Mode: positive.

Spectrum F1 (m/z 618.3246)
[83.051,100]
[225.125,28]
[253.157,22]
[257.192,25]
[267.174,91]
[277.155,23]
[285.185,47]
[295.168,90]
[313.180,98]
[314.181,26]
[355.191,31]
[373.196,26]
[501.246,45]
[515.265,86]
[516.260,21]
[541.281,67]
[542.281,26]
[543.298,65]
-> Small ions: 83.051 C5H7O+. Formula candidates: C33H48NO10+ (score 0.10, explains 97%). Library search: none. RT = 6.2 min

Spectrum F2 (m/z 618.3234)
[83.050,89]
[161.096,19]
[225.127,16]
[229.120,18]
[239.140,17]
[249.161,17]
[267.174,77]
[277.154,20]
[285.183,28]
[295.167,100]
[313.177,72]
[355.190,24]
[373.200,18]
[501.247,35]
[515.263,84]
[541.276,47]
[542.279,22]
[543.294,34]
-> Losses from the precursor: C2H5NO2 to 543.294. Formula candidates: C40H44NO5+ (score 0.10, explains 96%). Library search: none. RT = 6.2 min

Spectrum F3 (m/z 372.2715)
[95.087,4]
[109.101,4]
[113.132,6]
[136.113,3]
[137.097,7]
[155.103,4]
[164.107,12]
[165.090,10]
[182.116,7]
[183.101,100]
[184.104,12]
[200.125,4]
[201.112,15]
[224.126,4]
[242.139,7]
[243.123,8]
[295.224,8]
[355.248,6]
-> Small ions: 113.132 C8H17+. Formula candidates: C18H39NNaO5+ (score 0.12, explains 82%). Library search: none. RT = 6.2 min

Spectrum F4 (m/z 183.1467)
[72.084,56]
[73.083,4]
[85.069,9]
[109.103,4]
[141.960,5]
[156.140,100] C9H18NO+ (loss of HCN)
[157.142,6]
[159.972,4]
[183.149,51] C10H19N2O+ precursor
-> Ion C10H19N2O+, likely [M+H]+ of C10H18N2O; structure open. A better scan would help confirm this. RT = 6.2 min.
Candidates, with the chance of each: N-(1-cyano-2-methylpropyl)-3-methylbutanamide, CC(C)CC(=O)NC(C#N)C(C)C as [M+H]+: 7%; Valrocemide, CCCC(CCC)C(=O)NCC(N)=O as [M+H-H2O]+: 3%; N-(1-cyano-2-methylpropyl)-2,2-dimethylpropanamide, CC(C)C(C#N)NC(=O)C(C)(C)C as [M+H]+: 3%; none of these: 87%

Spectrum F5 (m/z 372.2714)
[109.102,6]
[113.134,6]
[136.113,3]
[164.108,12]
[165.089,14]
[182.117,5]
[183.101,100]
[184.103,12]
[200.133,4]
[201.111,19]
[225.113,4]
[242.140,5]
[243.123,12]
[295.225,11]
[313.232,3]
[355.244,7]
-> Formula candidates: C20H38NO5+ (score 0.81, explains 82%). Under C20H38NO5+: fragment formulas: 355.244 C20H35O5+, 295.225 C18H31O3+, 243.123 C12H19O5+, 242.140 C12H20NO4+, 201.111 C10H17O4+, 183.101 C10H15O3+, 182.117 C10H16NO2+, 165.089 C10H13O2+, 164.108 C10H14NO+, 113.134 C8H17+, 109.102 C8H13+. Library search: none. RT = 6.2 min

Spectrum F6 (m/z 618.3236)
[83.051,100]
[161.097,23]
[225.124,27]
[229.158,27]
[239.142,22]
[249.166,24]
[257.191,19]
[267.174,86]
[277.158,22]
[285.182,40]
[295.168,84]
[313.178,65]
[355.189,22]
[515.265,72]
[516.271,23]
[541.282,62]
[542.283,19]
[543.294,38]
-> Losses from the precursor: C2H5NO2 to 543.294. Small ions: 83.051 C5H7O+. No confident formula. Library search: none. RT = 6.2 min

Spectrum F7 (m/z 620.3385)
[83.051,100]
[161.094,20] C11H13O+
[225.126,20] C16H17O+
[229.158,19] C16H21O+
[239.141,20] C17H19O+
[249.162,15] C19H21+
[267.173,72] C19H23O+
[277.158,18] C20H21O+
[285.183,31] C19H25O2+
[295.168,68] C20H23O2+
[296.169,19]
[313.178,62] C20H25O3+
[355.190,20] C22H27O4+
[515.263,79] C29H39O8+
[516.266,29]
[541.278,23] C31H41O8+ (loss of C2H9NO2)
[543.296,59] C31H43O8+ (loss of C2H7NO2)
[544.295,16] C30H42NO8+ (loss of C3H8O2)
-> Ion C33H50NO10+, likely [M+NH4]+ of C33H46O10; structure open. RT = 6.2 min

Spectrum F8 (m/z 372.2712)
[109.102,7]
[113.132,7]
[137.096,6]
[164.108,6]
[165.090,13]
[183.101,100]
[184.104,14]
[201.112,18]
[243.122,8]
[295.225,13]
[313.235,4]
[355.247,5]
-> Small ions: 113.132 C8H17+, 109.102 C8H13+. Formula candidates: C20H38NO5+ (score 0.40, explains 82%). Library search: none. RT = 6.2 min

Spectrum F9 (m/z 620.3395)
[83.051,100]
[161.094,20] C11H13O+
[201.126,14] C14H17O+
[225.126,20] C16H17O+
[229.157,16] C16H21O+
[239.140,18] C17H19O+
[249.161,15] C19H21+
[267.171,61] C19H23O+
[277.158,21] C20H21O+
[285.183,33] C19H25O2+
[295.167,79] C20H23O2+
[313.177,59] C20H25O3+
[355.189,23] C22H27O4+
[373.198,17] C22H29O5+
[515.262,85] C29H39O8+
[516.266,27]
[543.294,61] C31H43O8+ (loss of C2H7NO2)
[544.297,20]
-> Ion C33H50NO10+, likely [M+NH4]+ of C33H46O10; structure open. Likely class: Prenol lipids. RT = 6.3 min

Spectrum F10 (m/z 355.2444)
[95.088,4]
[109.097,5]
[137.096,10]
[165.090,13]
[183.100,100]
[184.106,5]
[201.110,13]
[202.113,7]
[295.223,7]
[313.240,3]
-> Formula candidates: C20H35O5+ (score 0.11, explains 66%); C18H36NaO5+ (score 0.08, explains 78%). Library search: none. RT = 6.3 min

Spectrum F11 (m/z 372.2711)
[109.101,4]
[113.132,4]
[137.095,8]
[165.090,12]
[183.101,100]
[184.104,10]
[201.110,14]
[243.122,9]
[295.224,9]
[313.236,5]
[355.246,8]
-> Formula candidates: C20H38NO5+ (score 0.52, explains 85%); C18H39NNaO5+ (score 0.09, explains 85%). If right, neutral C20H34O5, [M+NH4]+. Under C20H38NO5+: fragments: 355.246 C20H35O5+, 313.236 C18H33O4+, 295.224 C18H31O3+, 243.122 C12H19O5+, 201.110 C10H17O4+, 183.101 C10H15O3+, 165.090 C10H13O2+, 137.095 C9H13O+, 113.132 C8H17+. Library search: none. RT = 6.3 min

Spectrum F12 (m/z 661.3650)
[83.050,68] C5H7O+
[161.095,20] C11H13O+
[187.114,11]
[229.152,10] C11H21N2O3+
[257.181,14]
[267.173,55] C19H23O+
[277.156,20]
[285.182,23]
[295.168,78]
[296.167,11]
[313.176,62]
[373.195,13] C17H29N2O7+
[501.242,10]
[515.262,100]
[516.270,19] C32H38NO5+
[541.277,17]
[543.293,74]
[544.293,23] C30H42NO8+
-> Best ion formula, uncertain: C35H53N2O10+. Another ion of the same compound would help confirm this. RT = 6.3 min

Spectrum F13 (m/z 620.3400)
[83.051,100]
[161.095,21] C11H13O+
[225.125,16] C16H17O+
[229.157,19] C16H21O+
[239.141,17] C17H19O+
[249.162,17] C19H21+
[267.173,65] C19H23O+
[277.157,21] C20H21O+
[285.183,29] C19H25O2+
[295.168,81] C20H23O2+
[296.171,18]
[313.178,68] C20H25O3+
[314.182,16]
[355.188,20] C22H27O4+
[515.263,84] C29H39O8+
[516.266,30]
[543.295,61] C31H43O8+ (loss of C2H7NO2)
[544.297,23]
-> Ion C33H50NO10+, likely [M+NH4]+ of C33H46O10; structure open. Likely class: Prenol lipids. RT = 6.3 min

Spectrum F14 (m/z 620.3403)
[83.051,100]
[161.095,20] C11H13O+
[225.126,18] C16H17O+
[229.157,19] C16H21O+
[239.141,17] C17H19O+
[267.173,62] C19H23O+
[277.157,20] C20H21O+
[285.183,31] C19H25O2+
[295.168,76] C20H23O2+
[296.170,17]
[313.179,67] C20H25O3+
[314.181,16]
[355.189,21] C22H27O4+
[373.199,16] C22H29O5+
[515.263,85] C29H39O8+
[516.266,30]
[543.294,57] C31H43O8+ (loss of C2H7NO2)
[544.299,20]
-> Ion C33H50NO10+, likely [M+NH4]+ of C33H46O10; structure open. Likely class: Prenol lipids. RT = 6.4 min

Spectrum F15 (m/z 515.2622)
[83.050,100] C5H7O+
[147.082,28] C10H11O+
[149.093,19]
[161.093,27]
[195.116,19] C15H15+
[211.122,24]
[225.126,18] C16H17O+
[239.141,22] C17H19O+
[253.158,29] C18H21O+
[255.134,21]
[267.173,51] C19H23O+
[285.180,32]
[295.168,80] C20H23O2+
[313.179,41] C20H25O3+
[355.194,25] C22H27O4+
[373.190,33]
[419.374,23]
[515.261,88] C29H39O8+ precursor
-> Best ion formula, uncertain: C29H39O8+. RT = 6.4 min

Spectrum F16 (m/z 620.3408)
[83.051,100]
[161.095,20] C11H13O+
[201.126,14] C14H17O+
[225.126,18] C16H17O+
[229.156,18] C16H21O+
[239.140,18] C17H19O+
[249.162,14] C19H21+
[267.173,60] C19H23O+
[277.157,20] C20H21O+
[285.183,28] C19H25O2+
[295.168,72] C20H23O2+
[296.171,15]
[313.179,62] C20H25O3+
[355.189,20] C22H27O4+
[515.264,77] C29H39O8+
[516.267,26]
[543.296,47] C31H43O8+ (loss of C2H7NO2)
[544.297,18]
-> Ion C33H50NO10+, likely [M+NH4]+ of C33H46O10; structure open. Likely class: Prenol lipids. RT = 6.4 min

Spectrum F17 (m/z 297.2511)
[150.091,100] C9H12NO+
[151.093,11]
[168.101,60] C9H14NO2+
[169.104,7]
-> Ion C17H33N2O2+, likely [M+NH4]+ of C17H29NO2; structure open. RT = 6.4 min

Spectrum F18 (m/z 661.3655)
[83.050,64] C5H7O+
[161.094,16] C11H13O+
[177.090,13] C11H13O2+
[229.154,14] C11H21N2O3+
[255.136,13]
[267.171,45]
[270.313,21] C18H40N+
[277.156,22]
[285.184,25] C19H25O2+
[295.167,59]
[313.178,68]
[331.188,13]
[355.190,19] C22H27O4+
[455.243,14]
[515.264,100]
[516.269,20]
[543.294,93]
[544.304,17]
-> Best ion formula, uncertain: C35H53N2O10+. Another ion of the same compound would help confirm this. RT = 6.4 min

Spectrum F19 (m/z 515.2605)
[83.050,83] C5H7O+
[149.097,13] C10H13O+
[161.096,40] C11H13O+
[177.100,14]
[187.111,12] C13H15O+
[209.126,13]
[225.130,18] C9H21O6+
[239.173,21]
[249.162,16] C19H21+
[267.174,48] C19H23O+
[268.181,17]
[285.178,16]
[295.168,29] C20H23O2+
[296.169,18]
[313.183,40]
[355.201,19]
[415.208,17] C24H31O6+
[515.268,100] C29H39O8+ precursor
-> Best ion formula, uncertain: C29H39O8+. RT = 6.4 min

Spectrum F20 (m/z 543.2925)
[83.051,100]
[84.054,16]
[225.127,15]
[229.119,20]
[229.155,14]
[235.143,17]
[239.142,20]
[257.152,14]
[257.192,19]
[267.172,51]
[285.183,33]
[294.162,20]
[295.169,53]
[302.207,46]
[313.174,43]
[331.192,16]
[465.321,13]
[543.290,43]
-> Small ions: 83.051 C5H7O+. No confident formula. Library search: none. RT = 6.4 min

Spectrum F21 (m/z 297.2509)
[150.090,100] C9H12NO+
[151.094,11]
[168.101,61] C9H14NO2+
[169.104,7]
-> Ion C17H33N2O2+, likely [M+NH4]+ of C17H29NO2; structure open. RT = 6.4 min

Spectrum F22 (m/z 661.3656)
[83.051,73] C5H7O+
[161.097,12] C11H13O+
[225.125,14]
[229.157,9]
[239.141,10]
[249.161,18]
[267.174,51] C19H23O+
[277.154,16] C15H21N2O3+
[285.184,29] C19H25O2+
[295.167,66]
[313.178,49]
[355.189,17]
[373.201,12] C22H29O5+
[455.238,10]
[515.264,100]
[516.270,17] C32H38NO5+
[543.294,78]
[544.300,19]
-> Best ion formula, uncertain: C35H53N2O10+. Another ion of the same compound would help confirm this. RT = 6.4 min

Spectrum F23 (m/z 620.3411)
[83.051,100]
[161.095,18] C11H13O+
[225.125,16] C16H17O+
[229.157,16] C16H21O+
[239.141,16] C17H19O+
[249.162,15] C19H21+
[267.173,62] C19H23O+
[277.156,19] C20H21O+
[285.183,30] C19H25O2+
[295.167,79] C20H23O2+
[313.178,63] C20H25O3+
[314.182,15]
[355.189,19] C22H27O4+
[373.199,15] C22H29O5+
[515.263,81] C29H39O8+
[516.267,26]
[543.294,56] C31H43O8+ (loss of C2H7NO2)
[544.296,20]
-> Ion C33H50NO10+, likely [M+NH4]+ of C33H46O10; structure open. Likely class: Prenol lipids. RT = 6.4 min

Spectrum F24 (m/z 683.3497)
[105.033,100] C7H5O+
[109.102,12] C8H13+
[161.101,11]
[213.125,10]
[239.142,10] C17H19O+
[257.186,13] C13H25N2O3+
[267.174,38] C19H23O+
[277.157,18]
[285.181,17] C14H25N2O4+
[295.169,65] C20H23O2+
[313.178,44]
[331.183,10]
[355.192,17]
[373.197,13]
[537.247,78]
[538.249,24]
[565.274,99]
[566.284,21] C36H40NO5+
-> Best ion formula, uncertain: C37H51N2O10+. Another ion of the same compound would help confirm this. RT = 6.5 min

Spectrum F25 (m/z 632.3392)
[83.051,91]
[95.050,99] C6H7O+
[161.095,22] C11H13O+
[229.158,20] C16H21O+
[249.162,21] C19H21+
[257.187,16] C18H25O+
[267.173,69] C19H23O+
[277.156,18] C20H21O+
[285.183,26] C19H25O2+
[295.167,79] C20H23O2+
[313.178,72] C20H25O3+
[355.190,20] C22H27O4+
[373.200,16] C22H29O5+
[515.264,95] C29H39O8+
[516.266,30]
[527.261,47] C30H39O8+
[555.293,100] C32H43O8+ (loss of C2H7NO2)
[556.299,40]
-> Tentatively CC=C(C)C(=O)OC1C(C)C(=O)C23CC(C)C(OC(C)=O)C2(C=C(C)C(OC(C)=O)C(OC(=O)C(C)=CC)C2C1C2(C)C)O3 or a related isomer (C34H46O10, [M+NH4]+). RT = 6.6 min

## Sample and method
Source given for the study: eudicotyledons
Acquired on: Maxis II q-TOF
Preparation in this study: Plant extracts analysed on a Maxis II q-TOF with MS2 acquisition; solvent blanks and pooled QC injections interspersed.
Material: stem
Dataset: Various plant parts
